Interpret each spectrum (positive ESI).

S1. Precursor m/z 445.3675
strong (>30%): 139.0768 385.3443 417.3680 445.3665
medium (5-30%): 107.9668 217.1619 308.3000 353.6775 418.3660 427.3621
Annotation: Tentative composition C29H49O3+. It comes off at 6.4 min.

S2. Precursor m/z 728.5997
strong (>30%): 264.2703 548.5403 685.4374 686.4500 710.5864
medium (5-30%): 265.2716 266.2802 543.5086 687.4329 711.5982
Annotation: Tentative composition C42H82NO8+. Much of the strong signal is not assigned to this ion. It comes off at 6.8 min.

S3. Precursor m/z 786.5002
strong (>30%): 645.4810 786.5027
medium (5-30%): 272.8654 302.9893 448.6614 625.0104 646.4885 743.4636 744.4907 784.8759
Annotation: Tentative composition C43H74NNaO8P+. It comes off at 7.3 min.

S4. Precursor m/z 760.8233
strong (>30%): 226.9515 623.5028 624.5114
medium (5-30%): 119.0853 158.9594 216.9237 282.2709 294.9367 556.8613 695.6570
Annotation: Fragments with one fitting formula: 119.0853 C9H11+. No confident formula. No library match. It comes off at 7.5 min.

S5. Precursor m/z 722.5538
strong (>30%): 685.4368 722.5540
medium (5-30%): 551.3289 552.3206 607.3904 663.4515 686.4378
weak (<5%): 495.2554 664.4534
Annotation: Composition C40H77NNaO8+; not identified further. Another ion of the same compound would help confirm this. Much of the strong signal is not assigned to this ion. It comes off at 6.4 min.

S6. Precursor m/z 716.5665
strong (>30%): 264.2687 [C18H34N+] 518.4929 [C34H64NO2+ loss of C6H14O7] 536.5003 [C34H66NO3+ loss of C6H12O6] 698.5599 699.5585
medium (5-30%): 265.2708 506.4921 [C33H64NO2+] 520.5040 [C34H66NO2+ loss of C6H12O7] 537.5039 700.5754
Annotation: Composition C40H78NO9+; not identified further. Likely class: Sphingolipids. (p = 1.00). It comes off at 6.2 min.

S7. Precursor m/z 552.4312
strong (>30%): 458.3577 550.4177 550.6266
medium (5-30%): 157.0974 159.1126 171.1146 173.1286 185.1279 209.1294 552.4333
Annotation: No confident formula. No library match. It comes off at 6.7 min.

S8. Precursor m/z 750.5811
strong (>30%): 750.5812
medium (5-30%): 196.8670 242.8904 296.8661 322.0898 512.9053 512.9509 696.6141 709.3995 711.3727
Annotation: Tentative composition C42H81NNaO8+. Another ion of the same compound would help confirm this. It comes off at 6.9 min.

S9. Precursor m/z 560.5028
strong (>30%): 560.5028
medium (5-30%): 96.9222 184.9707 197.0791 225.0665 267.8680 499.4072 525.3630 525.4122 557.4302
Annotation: Composition C34H67NNaO3+; not identified further. Another ion of the same compound would help confirm this. It comes off at 7.2 min.

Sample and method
Sample origin: Homo sapiens
Acquired on: maXis
Title: DrugMetabolism
Keywords: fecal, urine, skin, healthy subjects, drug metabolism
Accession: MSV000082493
